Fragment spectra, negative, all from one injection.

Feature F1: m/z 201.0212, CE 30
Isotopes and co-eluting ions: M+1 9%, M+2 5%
> (79.9557, 0.25)
> (80.9635, 0.04) HO3S-
> (121.0641, 0.85) C8H9O- (loss of SO3)
> (201.0211, 1.00) precursor
Interpretation: C8H9O4S-; most likely C8H10O4S as [M-H]-. No structure assigned. Observed at 63 s.
Candidates for C8H10O4S [M-H]-, with the chance of each: 4-ethylphenyl hydrogen sulfate, CCc1ccc(OS(=O)(=O)O)cc1, p=0.20 | 3-ethylphenyl sulfate, CCc1cccc(OS(=O)(=O)O)c1, p=0.05 | 2,5-dimethylphenyl hydrogen sulfate, Cc1ccc(C)c(OS(=O)(=O)O)c1, p=0.03 | something else, p=0.72

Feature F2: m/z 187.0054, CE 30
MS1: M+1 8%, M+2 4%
> (79.9556, 0.22)
> (107.0265, 0.01)
> (107.0485, 1.00) C7H7O- (loss of SO3)
> (187.0054, 0.93) precursor
Interpretation: C7H7O4S-; most likely C7H8O4S as [M-H]-. No structure assigned. Observed at 64 s.
Candidates for C7H8O4S [M-H]-, with the chance of each: p-Cresol sulfate, Cc1ccc(OS(=O)(=O)O)cc1, p=0.32 | o-cresol sulfate, Cc1ccccc1OS(=O)(=O)O, p=0.12 | 4-methyl-5-oxocyclohexa-1,3-diene-1-sulfonic acid, CC1=CC=C(S(=O)(=O)O)CC1=O, p=0.08 | something else, p=0.48

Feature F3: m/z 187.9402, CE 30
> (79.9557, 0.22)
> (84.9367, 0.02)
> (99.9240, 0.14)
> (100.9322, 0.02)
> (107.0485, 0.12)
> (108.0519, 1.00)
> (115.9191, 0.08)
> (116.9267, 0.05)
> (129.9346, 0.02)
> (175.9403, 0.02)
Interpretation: Likely inorganic or metal-containing ion. The spectrum may be mixed. Observed at 64 s.

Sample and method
Organism: Homo sapiens
Acquired on: Thermo Q Exactive Plus Orbitrap
Time: time point 17
Material: jejunum lumen supernatant
Method: HILIC, negative mode
Sample metadata: factor: Time point 17
Title: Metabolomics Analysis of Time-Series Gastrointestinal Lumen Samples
